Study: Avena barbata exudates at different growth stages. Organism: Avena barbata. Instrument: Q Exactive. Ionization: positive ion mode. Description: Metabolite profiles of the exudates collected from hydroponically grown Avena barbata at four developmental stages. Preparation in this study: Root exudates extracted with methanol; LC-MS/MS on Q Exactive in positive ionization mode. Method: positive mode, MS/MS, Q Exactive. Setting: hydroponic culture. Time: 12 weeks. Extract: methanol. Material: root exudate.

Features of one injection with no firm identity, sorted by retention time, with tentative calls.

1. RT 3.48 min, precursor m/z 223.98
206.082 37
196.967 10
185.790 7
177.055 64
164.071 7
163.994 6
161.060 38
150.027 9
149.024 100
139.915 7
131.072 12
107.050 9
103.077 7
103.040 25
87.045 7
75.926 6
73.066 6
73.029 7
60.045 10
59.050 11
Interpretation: No annotation.

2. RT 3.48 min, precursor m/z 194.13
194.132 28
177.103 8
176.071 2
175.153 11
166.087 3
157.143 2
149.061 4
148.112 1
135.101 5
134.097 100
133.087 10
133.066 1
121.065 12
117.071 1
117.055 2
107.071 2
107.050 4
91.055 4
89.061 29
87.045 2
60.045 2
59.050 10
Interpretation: Low-mass fragments fit 134.097 C9H12N+, 121.065 C8H9O+.

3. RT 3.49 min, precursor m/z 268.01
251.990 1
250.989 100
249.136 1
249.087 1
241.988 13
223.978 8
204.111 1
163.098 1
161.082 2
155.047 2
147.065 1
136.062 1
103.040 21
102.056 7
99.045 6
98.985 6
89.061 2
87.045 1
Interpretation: Reads as inorganic or metal-containing ion. A better scan would help confirm this. Confidence 0.78.

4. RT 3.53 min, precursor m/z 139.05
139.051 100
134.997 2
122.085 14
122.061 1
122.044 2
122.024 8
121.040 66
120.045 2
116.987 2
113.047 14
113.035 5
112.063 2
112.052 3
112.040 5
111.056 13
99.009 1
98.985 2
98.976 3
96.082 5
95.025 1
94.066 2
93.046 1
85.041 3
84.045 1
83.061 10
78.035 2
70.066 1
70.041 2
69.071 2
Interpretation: Low-mass fragments fit 113.035 C4H5N2O2+, 112.040 C5H6NO2+, 111.056 C5H7N2O+, 83.061 C4H7N2+.

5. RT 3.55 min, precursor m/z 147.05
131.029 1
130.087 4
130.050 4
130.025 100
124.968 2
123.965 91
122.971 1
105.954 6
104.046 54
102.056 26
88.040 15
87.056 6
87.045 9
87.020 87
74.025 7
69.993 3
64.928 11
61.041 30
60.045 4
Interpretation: Low-mass fragments fit 87.045 C4H7O2+.

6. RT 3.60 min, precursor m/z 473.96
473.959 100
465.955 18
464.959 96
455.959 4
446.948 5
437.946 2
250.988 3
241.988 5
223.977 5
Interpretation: Reads as inorganic or metal-containing ion. Confidence 0.80.

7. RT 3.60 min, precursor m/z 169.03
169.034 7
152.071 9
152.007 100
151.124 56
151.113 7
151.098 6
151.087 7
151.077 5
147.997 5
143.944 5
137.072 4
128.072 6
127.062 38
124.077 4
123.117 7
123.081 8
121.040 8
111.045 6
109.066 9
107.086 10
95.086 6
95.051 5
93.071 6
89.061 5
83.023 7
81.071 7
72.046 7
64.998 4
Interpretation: Not annotated.

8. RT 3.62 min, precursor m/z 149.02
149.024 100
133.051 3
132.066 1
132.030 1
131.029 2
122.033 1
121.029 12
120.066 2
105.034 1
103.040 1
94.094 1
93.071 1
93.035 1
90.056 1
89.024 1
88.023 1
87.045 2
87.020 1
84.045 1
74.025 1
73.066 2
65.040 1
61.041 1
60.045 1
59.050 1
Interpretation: Low-mass fragments fit 93.035 C6H5O+, 74.025 C2H4NO2+.
